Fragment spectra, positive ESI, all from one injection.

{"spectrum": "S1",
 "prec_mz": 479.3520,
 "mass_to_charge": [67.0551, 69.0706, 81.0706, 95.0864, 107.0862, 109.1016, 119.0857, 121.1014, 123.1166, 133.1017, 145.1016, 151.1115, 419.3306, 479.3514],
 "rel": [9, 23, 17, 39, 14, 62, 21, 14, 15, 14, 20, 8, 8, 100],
 "ion": ["C5H7+", "C5H9+", "C6H9+", "C7H11+", "C8H11+", "C8H13+", "C9H11+", "C9H13+", "C9H15+", "C10H13+", "C11H13+", "C10H15O+", "C30H43O+ loss of C2H4O2", "precursor"]}
Annotation: Best ion formula, uncertain: C32H47O3+. Collision energy 27.5.

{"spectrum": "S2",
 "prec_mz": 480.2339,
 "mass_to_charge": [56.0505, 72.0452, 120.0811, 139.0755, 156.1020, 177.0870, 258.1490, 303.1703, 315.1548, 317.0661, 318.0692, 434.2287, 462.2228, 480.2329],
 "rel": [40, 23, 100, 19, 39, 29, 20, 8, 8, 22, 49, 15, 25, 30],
 "ion": ["C3H6N+", "C3H6NO+", "C8H10N+", "C8H11O2+", "C8H14NO2+", "C6H13N2O4+", "C16H20NO2+", "C17H23N2O3+", "C14H23N2O6+", "", "", "C22H32N3O6+ loss of CH2O2", "C23H32N3O7+ loss of H2O", "precursor"]}
Annotation: Best ion formula, uncertain: C23H34N3O8+. Collision energy 27.5.

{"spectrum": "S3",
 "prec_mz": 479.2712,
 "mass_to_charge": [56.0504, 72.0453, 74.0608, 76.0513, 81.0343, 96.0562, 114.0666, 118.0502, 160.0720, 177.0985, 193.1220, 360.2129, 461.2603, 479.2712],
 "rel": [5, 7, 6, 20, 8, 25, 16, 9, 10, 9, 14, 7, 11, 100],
 "ion": ["C3H6N+", "C3H6NO+", "C3H8NO+", "", "C5H5O+", "C4H6N3+", "C4H8N3O+", "C4H8NO3+", "C5H10N3O3+", "C5H13N4O3+", "C12H17O2+", "C16H30N3O6+", "C20H37N4O8+ loss of H2O", "precursor"]}
Annotation: Best ion formula, uncertain: C20H39N4O9+. Collision energy 27.5.

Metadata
Organism listed for the study: Astragalus membranaceus
Acquired on: Q Exactive
Dataset: Reference metabolome of Astragalus membranaceus, several tissues, redundant spectra removed
